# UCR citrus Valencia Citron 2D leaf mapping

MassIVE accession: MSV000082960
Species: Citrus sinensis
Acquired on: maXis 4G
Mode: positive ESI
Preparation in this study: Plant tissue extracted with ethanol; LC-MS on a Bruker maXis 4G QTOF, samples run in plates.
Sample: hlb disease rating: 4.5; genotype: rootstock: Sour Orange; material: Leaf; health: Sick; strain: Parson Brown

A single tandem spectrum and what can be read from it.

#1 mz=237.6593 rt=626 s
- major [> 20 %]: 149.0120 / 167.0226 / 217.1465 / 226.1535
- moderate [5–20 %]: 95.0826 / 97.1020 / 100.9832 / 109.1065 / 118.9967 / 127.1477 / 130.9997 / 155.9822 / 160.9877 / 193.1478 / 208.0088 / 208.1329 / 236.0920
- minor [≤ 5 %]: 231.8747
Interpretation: No confident formula. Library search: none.
